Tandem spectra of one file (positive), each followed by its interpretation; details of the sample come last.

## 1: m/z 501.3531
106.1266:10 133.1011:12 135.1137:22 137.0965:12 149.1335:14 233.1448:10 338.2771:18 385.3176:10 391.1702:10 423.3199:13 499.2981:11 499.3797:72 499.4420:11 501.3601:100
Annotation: By mass alone: 149.1335 C11H17+, 133.1011 C10H13+. RT = 9.6 min

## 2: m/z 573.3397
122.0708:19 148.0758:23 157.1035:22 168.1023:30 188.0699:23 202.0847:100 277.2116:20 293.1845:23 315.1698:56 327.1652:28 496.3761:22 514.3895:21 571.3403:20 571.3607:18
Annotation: Unknown. RT = 8.3 min

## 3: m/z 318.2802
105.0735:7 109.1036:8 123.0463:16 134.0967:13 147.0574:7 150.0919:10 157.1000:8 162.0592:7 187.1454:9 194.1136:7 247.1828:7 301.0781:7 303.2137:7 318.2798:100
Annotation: Ion formula probably C21H36NO+. A better scan would help confirm this. RT = 7.3 min

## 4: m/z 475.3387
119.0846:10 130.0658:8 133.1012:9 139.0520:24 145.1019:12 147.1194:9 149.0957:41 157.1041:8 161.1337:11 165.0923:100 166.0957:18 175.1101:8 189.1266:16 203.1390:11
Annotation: By mass alone: 161.1337 C12H17+, 145.1019 C11H13+, 133.1012 C10H13+, 130.0658 C9H8N+. RT = 8.1 min

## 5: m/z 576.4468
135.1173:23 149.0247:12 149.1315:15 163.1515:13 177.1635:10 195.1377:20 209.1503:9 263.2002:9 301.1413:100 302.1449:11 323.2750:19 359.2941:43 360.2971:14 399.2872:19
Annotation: By mass alone: 135.1173 C10H15+. RT = 10.0 min

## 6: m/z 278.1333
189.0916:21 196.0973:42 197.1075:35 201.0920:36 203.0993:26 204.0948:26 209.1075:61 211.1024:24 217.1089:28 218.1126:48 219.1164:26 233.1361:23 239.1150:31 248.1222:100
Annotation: Mass differences fit CH2O to 248.1222, C2H4O2 to 218.1126, C2H5NO2 to 203.0993. RT = 8.2 min

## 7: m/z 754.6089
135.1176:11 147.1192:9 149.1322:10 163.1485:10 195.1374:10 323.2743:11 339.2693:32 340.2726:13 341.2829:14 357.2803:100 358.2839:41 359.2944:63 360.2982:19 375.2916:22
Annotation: By mass alone: 163.1485 C12H19+, 149.1322 C11H17+, 135.1176 C10H15+. RT = 10.3 min

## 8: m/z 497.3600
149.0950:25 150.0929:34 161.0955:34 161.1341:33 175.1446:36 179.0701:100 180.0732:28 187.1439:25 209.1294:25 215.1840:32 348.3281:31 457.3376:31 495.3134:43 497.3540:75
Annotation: No confident match or formula. RT = 8.7 min

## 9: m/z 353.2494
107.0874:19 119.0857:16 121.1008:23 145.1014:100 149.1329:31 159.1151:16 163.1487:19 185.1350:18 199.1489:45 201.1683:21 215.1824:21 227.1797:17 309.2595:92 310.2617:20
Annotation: Ranked ion formulas (unconfirmed): C24H33O2+ 0.64. Assuming C24H33O2+: main product ions: 309.2595 C23H33+, 227.1797 C17H23+, 199.1489 C15H19+, 163.1487 C12H19+, 149.1329 C11H17+, 145.1014 C11H13+, 121.1008 C9H13+, 119.0857 C9H11+. Mass differences fit CO2 to 309.2595. RT = 7.8 min

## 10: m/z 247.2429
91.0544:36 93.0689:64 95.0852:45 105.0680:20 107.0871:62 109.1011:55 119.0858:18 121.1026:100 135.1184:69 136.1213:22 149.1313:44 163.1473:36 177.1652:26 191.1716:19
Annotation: By mass alone: 119.0858 C9H11+, 109.1011 C8H13+, 95.0852 C7H11+, 91.0544 C7H7+. RT = 10.3 min

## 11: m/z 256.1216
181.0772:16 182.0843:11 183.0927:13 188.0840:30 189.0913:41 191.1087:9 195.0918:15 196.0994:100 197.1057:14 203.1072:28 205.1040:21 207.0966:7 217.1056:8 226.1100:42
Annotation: Mass differences fit CH2O to 226.1100, C2H4O2 to 196.0994. RT = 9.5 min

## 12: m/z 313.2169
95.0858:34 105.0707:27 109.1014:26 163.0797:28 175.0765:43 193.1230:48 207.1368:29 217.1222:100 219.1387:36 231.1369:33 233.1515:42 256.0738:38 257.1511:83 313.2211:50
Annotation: Ion formula probably C21H29O2+. RT = 9.4 min

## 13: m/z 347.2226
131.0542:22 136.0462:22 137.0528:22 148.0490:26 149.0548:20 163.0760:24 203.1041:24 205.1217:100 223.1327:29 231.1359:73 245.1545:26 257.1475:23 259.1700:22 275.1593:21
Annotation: Tentatively COc1c(C(C)C)cc2c(c1O)C1(C(=O)O)CCCC(C)(C)C1CC2 or a related isomer (C21H30O4, [M+H]+). Much of the strong signal is not assigned to this ion. RT = 10.0 min

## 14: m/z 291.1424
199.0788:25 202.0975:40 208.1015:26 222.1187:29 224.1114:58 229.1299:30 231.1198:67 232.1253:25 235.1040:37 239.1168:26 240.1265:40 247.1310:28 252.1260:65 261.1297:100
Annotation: Mass differences fit C2H4O2 to 231.1198. RT = 8.9 min

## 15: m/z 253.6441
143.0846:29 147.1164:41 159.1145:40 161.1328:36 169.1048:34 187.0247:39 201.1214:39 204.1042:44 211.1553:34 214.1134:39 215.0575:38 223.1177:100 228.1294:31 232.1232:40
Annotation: No annotation. RT = 8.0 min

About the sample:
Listed for the study as a whole: Homo sapiens, Rattus norvegicus
MS platform: maXis
Preparation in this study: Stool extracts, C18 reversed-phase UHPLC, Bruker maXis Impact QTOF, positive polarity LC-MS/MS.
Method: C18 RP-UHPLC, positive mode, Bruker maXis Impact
Material: stool
Title: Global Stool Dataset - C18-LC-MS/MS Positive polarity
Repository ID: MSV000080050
